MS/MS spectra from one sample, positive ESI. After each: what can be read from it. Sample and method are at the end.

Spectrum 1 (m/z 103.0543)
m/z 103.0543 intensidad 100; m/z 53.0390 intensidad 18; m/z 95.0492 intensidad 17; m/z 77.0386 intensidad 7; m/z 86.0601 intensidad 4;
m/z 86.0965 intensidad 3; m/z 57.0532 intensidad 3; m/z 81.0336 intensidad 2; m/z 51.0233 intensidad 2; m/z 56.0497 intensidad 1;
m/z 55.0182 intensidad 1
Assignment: Small ions: 77.0386 C6H5+, 51.0233 C4H3+. Observed at 0.5 min.

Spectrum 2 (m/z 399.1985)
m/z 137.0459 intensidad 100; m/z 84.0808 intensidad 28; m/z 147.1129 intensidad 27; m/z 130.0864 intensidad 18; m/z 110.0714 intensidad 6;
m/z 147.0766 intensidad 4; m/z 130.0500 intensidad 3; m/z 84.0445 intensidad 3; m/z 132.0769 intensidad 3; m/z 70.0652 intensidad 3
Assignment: Formula candidates: C16H27N6O6+, score 0.57. The first would be C16H26N6O6 as [M+H]+. Under C16H27N6O6+: main product ions: 147.1129 C6H15N2O2+, 137.0459 C5H5N4O+, 130.0864 C6H12NO2+, 110.0714 C5H8N3+, 84.0808 C5H10N+. Observed at 0.5 min.

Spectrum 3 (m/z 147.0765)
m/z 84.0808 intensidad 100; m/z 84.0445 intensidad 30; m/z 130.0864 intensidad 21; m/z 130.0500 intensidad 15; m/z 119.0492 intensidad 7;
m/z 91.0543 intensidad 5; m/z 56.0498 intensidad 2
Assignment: Ion formula C5H11N2O3+; adduct and structure open. Observed at 0.5 min.

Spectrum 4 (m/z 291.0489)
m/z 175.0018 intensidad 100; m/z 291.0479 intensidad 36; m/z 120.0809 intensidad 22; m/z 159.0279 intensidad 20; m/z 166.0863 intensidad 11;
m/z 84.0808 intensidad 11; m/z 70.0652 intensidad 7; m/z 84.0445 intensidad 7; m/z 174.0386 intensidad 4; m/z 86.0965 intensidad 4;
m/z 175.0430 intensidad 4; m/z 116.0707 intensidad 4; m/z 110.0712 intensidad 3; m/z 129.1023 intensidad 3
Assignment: Tentatively Deoxyinosine, O=c1[nH]cnc2c1ncn2C1CC(O)C(CO)O1 (C10H12N4O4, [M+K]+). This ion alone may not settle the call. Observed at 0.5 min.
Peaks: 291.0479 C10H12KN4O4+ (precursor) | 166.0863 C9H12NO2+ | 120.0809 C8H10N+ | 84.0808 C5H10N+ | 84.0445 C4H6NO+ | 70.0652 C4H8N+

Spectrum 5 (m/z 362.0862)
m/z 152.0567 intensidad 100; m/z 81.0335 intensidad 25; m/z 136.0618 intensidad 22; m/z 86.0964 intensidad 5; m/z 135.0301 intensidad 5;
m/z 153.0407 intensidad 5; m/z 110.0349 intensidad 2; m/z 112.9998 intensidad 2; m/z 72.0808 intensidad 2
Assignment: Likely formula C11H16N5O7P ([M+H]+, ion C11H17N5O7P+). Observed at 0.5 min.
Peaks: 153.0407 C5H5N4O2+ | 152.0567 C5H6N5O+ | 136.0618 C5H6N5+ | 135.0301 C5H3N4O+ | 86.0964 C5H12N+ | 81.0335 C5H5O+
Structure candidates for C11H16N5O7P [M+H]+, most likely first: 17% COP(=O)(O)OCC1OC(n2cnc3c(=O)[nH]c(N)nc32)CC1O | 6% COC1CC(n2cnc3c(=O)[nH]c(N)nc32)OC1COP(=O)(O)O | 77% not listed

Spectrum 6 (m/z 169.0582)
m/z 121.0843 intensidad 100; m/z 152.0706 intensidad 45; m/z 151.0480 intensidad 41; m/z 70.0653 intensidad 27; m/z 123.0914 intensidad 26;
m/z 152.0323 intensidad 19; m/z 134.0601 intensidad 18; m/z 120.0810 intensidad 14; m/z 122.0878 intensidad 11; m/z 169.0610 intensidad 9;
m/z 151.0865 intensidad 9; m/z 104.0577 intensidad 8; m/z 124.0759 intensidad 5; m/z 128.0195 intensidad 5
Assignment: Ion formula C5H10N2NaO3+; adduct and structure open. Some main peaks are unassigned, so the spectrum may be mixed. Observed at 0.5 min.

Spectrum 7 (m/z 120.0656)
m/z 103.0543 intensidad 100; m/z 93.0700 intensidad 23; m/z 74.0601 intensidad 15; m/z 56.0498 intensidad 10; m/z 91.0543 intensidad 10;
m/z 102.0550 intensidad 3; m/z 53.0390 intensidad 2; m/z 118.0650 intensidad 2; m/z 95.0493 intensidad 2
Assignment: Likely formula C4H9NO3 ([M+H]+, ion C4H10NO3+). Observed at 0.6 min.

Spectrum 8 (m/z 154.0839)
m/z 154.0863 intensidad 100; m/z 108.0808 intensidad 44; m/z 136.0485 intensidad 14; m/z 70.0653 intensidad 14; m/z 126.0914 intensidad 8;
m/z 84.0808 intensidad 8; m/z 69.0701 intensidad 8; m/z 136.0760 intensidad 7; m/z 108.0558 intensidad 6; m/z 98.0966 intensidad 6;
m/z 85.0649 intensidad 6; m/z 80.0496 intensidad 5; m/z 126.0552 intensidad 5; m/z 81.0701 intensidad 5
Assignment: Likely formula C8H11NO2 ([M+H]+, ion C8H12NO2+). Observed at 0.5 min.
Peaks: 154.0863 C8H12NO2+ (precursor) | 136.0760 C8H10NO+ | 126.0914 C7H12NO+ | 126.0552 C6H8NO2+ | 108.0808 C7H10N+ | 98.0966 C6H12N+ | 85.0649 C5H9O+ | 84.0808 C5H10N+ | 81.0701 C6H9+ | 80.0496 C5H6N+ | 70.0653 C4H8N+ | 69.0701 C5H9+

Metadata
Sample origin: Mus musculus
Mass spectrometer: Q Exactive
Study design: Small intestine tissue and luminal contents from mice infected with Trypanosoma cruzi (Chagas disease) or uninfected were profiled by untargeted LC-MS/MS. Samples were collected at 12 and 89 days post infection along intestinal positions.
Sample metadata: material: small intestine tissue; treatment: uninfected control; method: C8 reverse phase, positive mode, Q Exactive ddMS2; time: 89 days post infection; setting: jejunum; health: healthy; distance from anus: 35 cm
Data set: Mice GIMap Small-Intestine Positive
MassIVE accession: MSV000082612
